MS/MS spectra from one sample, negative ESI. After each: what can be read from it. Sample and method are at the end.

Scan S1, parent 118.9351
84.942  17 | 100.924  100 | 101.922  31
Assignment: Reads as inorganic or metal-containing ion. A better scan would help confirm this. The spectrum may be mixed. RT 8.9 min. Energy setting: 21.5.

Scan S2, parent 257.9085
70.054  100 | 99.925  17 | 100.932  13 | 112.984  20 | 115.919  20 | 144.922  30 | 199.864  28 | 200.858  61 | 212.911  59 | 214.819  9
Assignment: Reads as inorganic or metal-containing ion. RT 9.0 min. Energy setting: 21.5.

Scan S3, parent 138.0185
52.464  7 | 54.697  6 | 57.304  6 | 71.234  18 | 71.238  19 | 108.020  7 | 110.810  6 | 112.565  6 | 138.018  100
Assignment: Reads as inorganic or metal-containing ion. A better scan would help confirm this. RT 9.0 min. Energy setting: 21.5.

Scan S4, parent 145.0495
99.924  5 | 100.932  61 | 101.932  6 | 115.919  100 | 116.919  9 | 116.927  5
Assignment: Reads as inorganic or metal-containing ion. The spectrum may be mixed. RT 9.0 min. Energy setting: 21.5.

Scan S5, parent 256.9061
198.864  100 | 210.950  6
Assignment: Reads as inorganic or metal-containing ion. RT 9.0 min. Energy setting: 21.5.

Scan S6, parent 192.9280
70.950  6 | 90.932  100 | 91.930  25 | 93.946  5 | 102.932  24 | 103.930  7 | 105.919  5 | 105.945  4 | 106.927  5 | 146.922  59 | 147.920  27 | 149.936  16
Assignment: Reads as inorganic or metal-containing ion. RT 9.0 min. Energy setting: 21.5.

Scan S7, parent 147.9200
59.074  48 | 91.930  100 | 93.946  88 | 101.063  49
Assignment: Reads as inorganic or metal-containing ion. A better scan would help confirm this. RT 9.0 min. Energy setting: 21.5.

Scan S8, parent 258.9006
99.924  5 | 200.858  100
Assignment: Reads as inorganic or metal-containing ion. A better scan would help confirm this. RT 9.0 min. Energy setting: 21.5.

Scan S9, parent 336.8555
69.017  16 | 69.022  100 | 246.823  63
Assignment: Reads as inorganic or metal-containing ion. A better scan would help confirm this. RT 9.0 min. Energy setting: 21.5.

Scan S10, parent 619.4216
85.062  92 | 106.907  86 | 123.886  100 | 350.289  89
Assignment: Ion formula probably C36H59O8-. Much of the strong signal is not assigned to this ion. RT 9.0 min. Energy setting: 21.5.

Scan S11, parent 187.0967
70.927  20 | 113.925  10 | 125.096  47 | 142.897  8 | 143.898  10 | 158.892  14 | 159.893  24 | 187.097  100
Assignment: Reads as inorganic or metal-containing ion. A better scan would help confirm this. RT 9.0 min. Energy setting: 21.5.

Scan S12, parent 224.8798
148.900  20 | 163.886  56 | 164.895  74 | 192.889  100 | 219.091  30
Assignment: Reads as inorganic or metal-containing ion. RT 9.1 min. Energy setting: 21.5.

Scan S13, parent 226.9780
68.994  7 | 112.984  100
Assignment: Reads as inorganic or metal-containing ion. A better scan would help confirm this. RT 9.1 min. Energy setting: 21.5.

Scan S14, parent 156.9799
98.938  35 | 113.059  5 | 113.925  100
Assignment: Reads as inorganic or metal-containing ion. RT 9.1 min. Energy setting: 21.5.

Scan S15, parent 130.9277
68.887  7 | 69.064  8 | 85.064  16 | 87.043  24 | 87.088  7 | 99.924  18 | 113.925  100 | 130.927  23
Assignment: Reads as inorganic or metal-containing ion. RT 9.1 min. Energy setting: 21.5.

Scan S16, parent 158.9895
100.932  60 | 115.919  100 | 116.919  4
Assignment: Reads as inorganic or metal-containing ion. The spectrum may be mixed. RT 9.1 min. Energy setting: 21.5.

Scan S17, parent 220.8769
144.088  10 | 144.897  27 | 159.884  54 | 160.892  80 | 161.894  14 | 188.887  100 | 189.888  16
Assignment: Reads as inorganic or metal-containing ion. RT 9.1 min. Energy setting: 21.5.

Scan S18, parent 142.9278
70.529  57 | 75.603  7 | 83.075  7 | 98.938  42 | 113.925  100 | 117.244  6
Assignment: Reads as inorganic or metal-containing ion. A better scan would help confirm this. RT 9.1 min. Energy setting: 21.5.

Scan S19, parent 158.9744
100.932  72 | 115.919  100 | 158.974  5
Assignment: Reads as inorganic or metal-containing ion. RT 9.1 min. Energy setting: 21.5.

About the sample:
Organism or sample type: Solanum lycopersicum
Instrument: Thermo Q Exactive Plus Orbitrap
Study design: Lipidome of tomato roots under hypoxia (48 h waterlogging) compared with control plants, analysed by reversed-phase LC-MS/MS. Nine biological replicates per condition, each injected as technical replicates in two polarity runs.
Sample metadata: material: roots; method: C30 reversed phase, negative mode; extract: isopropanol/chloroform/methanol lipid extraction; treatment: control (no waterlogging); strain: Moneymaker
Study: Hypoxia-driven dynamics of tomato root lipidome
